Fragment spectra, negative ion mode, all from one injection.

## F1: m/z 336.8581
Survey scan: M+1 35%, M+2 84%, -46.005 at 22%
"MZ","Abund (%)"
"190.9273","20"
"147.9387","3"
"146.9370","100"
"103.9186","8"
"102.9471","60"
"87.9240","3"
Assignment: Reads as inorganic or metal-containing ion. Confidence 0.80. RT 3087 s. Energy setting: 30.

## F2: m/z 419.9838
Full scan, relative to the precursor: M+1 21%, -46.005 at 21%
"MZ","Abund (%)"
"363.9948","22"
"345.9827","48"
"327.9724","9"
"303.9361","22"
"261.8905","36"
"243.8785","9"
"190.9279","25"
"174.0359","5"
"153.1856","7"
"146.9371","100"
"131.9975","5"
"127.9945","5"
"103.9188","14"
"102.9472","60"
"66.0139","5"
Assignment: Reads as inorganic or metal-containing ion. Confidence 0.80. RT 3091 s. Energy setting: 30.

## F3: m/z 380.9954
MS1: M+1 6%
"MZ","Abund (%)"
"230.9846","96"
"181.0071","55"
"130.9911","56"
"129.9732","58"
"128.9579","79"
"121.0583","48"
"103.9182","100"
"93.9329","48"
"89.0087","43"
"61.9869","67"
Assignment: Reads as inorganic or metal-containing ion. This scan alone may not settle the call. Confidence 0.78. RT 3047 s. Energy setting: 30.

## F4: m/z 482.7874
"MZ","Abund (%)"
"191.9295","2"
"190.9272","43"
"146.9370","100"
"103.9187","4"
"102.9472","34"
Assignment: Reads as inorganic or metal-containing ion. Confidence 0.80. RT 3074 s. Energy setting: 30.

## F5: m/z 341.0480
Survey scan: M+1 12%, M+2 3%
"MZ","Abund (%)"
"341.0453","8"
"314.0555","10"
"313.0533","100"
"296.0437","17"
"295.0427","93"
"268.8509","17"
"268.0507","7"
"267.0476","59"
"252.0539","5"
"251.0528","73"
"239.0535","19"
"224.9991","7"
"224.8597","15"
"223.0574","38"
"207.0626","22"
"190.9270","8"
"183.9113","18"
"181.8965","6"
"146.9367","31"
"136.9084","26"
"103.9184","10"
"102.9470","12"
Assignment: Mass differences fit CO to 313.0533, CH2O2 to 295.0427, C2H2O3 to 267.0476. Tentative formulas, best first: C9H13N2O12-, score 0.41; C12H14N4O4PS-, score 0.12. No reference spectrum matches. RT 3038 s. Energy setting: 30.

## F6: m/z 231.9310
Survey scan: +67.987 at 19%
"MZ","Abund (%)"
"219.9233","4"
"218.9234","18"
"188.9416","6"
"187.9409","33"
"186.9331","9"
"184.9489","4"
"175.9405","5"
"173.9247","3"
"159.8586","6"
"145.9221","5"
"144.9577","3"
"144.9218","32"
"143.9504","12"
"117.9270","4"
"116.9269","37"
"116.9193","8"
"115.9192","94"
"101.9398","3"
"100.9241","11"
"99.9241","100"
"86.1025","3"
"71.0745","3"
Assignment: Reads as inorganic or metal-containing ion. Confidence 0.80. RT 3053 s. Energy setting: 30.

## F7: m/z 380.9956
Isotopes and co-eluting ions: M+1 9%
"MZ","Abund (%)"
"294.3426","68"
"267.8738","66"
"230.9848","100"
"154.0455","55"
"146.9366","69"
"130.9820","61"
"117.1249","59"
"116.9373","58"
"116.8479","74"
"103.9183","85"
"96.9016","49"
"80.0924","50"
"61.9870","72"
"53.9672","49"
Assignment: Reads as inorganic or metal-containing ion. Confidence 0.65. RT 3082 s. Energy setting: 30.

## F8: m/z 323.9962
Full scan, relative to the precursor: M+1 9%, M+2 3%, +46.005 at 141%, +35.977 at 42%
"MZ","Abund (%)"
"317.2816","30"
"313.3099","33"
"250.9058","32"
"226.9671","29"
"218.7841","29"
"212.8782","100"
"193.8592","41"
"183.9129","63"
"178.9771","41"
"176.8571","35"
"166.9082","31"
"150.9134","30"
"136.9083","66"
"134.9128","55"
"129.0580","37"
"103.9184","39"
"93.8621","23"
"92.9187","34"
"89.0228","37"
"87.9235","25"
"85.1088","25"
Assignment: Reads as inorganic or metal-containing ion. Confidence 0.65. RT 3033 s. Energy setting: 30.

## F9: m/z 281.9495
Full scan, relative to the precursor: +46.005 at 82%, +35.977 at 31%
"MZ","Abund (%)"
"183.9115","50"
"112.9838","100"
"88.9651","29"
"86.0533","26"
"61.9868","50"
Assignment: Reads as inorganic or metal-containing ion. Confidence 0.80. RT 3035 s. Energy setting: 30.

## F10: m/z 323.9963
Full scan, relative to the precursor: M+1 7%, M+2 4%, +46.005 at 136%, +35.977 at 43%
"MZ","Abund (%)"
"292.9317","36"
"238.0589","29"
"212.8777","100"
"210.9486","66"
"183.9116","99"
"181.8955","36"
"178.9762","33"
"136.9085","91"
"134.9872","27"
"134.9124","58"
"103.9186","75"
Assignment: Reads as inorganic or metal-containing ion. Confidence 0.80. RT 3098 s. Energy setting: 30.

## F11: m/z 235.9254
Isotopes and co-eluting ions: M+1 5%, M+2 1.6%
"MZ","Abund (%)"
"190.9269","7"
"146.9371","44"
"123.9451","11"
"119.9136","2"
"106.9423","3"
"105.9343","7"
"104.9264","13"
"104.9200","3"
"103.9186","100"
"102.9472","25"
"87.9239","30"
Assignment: Reads as inorganic or metal-containing ion. Confidence 0.80. RT 3062 s. Energy setting: 30.

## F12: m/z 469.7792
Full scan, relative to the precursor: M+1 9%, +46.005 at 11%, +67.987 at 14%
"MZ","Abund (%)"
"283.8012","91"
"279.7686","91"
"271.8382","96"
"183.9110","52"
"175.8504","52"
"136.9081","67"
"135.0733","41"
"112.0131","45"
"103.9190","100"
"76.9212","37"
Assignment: Reads as inorganic or metal-containing ion. Confidence 0.80. RT 3084 s. Energy setting: 30.

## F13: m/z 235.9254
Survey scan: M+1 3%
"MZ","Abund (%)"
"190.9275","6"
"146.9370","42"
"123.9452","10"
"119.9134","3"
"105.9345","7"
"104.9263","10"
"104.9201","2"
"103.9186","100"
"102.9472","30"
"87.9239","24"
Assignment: Reads as inorganic or metal-containing ion. Confidence 0.80. RT 3029 s. Energy setting: 30.

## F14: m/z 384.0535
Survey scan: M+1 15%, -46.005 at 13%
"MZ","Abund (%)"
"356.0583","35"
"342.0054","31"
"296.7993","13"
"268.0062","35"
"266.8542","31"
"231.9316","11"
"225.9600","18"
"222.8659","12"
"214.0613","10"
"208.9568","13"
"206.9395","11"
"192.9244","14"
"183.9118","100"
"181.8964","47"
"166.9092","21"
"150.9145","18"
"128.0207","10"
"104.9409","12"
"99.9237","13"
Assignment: Reads as inorganic or metal-containing ion. Confidence 0.80. RT 3087 s. Energy setting: 30.

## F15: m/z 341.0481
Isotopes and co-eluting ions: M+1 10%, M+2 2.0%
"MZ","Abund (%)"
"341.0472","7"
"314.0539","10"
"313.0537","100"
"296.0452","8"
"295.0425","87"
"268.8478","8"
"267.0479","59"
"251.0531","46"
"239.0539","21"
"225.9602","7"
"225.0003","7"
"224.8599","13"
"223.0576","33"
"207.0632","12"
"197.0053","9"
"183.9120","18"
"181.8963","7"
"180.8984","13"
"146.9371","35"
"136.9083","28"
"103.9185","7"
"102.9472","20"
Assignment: Mass differences fit CO to 313.0537, CH2O2 to 295.0425, C2H2O3 to 267.0479. Tentative formulas, best first: C9H13N2O12-, score 0.53. If C9H13N2O12-: main product ions: 313.0537 C8H13N2O11-, 295.0425 C8H11N2O10-, 267.0479 C7H11N2O9-, 251.0531 C7H11N2O8-, 225.0003 C4H5N2O9-, 223.0576 C6H11N2O7-, 207.0632 C6H11N2O6-, 197.0053 C3H5N2O8-. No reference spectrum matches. RT 3070 s. Energy setting: 30.

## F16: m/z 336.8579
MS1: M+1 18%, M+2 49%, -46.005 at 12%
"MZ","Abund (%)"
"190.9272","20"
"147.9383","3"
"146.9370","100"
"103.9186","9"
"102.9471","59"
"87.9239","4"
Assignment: Reads as inorganic or metal-containing ion. Confidence 0.80. RT 3037 s. Energy setting: 30.

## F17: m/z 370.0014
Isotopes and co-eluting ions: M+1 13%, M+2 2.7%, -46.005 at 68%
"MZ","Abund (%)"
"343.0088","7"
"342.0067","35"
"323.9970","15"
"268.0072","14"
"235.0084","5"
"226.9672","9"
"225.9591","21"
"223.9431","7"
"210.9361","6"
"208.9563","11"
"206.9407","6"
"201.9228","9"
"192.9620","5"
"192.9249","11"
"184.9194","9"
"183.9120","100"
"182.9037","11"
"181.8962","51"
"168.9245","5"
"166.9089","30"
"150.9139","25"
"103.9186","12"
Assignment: Reads as inorganic or metal-containing ion. Confidence 0.80. RT 3096 s. Energy setting: 30.

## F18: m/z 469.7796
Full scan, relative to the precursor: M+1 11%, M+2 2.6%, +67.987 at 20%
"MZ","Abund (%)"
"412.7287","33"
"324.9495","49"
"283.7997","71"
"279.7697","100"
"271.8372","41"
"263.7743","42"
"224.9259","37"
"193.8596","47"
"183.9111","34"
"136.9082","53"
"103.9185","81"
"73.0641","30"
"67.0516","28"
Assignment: Reads as inorganic or metal-containing ion. Confidence 0.80. RT 3033 s. Energy setting: 30.

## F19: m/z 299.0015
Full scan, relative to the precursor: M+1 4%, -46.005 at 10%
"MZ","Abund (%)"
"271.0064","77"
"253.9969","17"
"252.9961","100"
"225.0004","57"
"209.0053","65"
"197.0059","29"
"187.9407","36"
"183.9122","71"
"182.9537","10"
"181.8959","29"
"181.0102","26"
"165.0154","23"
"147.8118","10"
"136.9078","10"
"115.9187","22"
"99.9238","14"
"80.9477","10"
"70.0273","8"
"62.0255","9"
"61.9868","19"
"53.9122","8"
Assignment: Mass differences fit CO to 271.0064, CH2O2 to 252.9961. No formula scored well. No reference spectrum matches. RT 3067 s. Energy setting: 30.

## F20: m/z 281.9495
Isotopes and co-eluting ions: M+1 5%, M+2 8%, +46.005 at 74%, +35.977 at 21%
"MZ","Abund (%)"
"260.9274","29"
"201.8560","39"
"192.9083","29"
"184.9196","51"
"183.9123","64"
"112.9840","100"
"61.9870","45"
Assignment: Reads as inorganic or metal-containing ion. This scan alone may not settle the call. Confidence 0.78. RT 3087 s. Energy setting: 30.

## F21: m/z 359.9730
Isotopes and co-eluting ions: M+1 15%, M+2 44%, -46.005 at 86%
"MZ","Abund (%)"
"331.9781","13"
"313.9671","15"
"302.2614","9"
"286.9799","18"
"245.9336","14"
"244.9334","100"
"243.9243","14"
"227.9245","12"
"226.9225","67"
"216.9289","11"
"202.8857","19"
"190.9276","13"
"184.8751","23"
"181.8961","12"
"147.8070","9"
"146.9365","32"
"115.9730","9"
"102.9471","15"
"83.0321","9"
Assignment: Reads as inorganic or metal-containing ion. Confidence 0.80. RT 3051 s. Energy setting: 30.

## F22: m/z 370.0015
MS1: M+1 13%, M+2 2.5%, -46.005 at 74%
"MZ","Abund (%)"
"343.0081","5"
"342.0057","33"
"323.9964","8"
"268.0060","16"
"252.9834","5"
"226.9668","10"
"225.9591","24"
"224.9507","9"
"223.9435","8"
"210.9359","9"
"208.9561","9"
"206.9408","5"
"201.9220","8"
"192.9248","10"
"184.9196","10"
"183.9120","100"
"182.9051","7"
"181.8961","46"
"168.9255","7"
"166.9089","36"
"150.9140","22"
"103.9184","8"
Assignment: Reads as inorganic or metal-containing ion. Confidence 0.80. RT 3063 s. Energy setting: 30.

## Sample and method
Organism listed for the study: Reticulitermes speratus
MS platform: Q Exactive
Sample: organism: Reticulitermes speratus; isolate: SMC_MT548; tissue: Soldier midgut content
Accession: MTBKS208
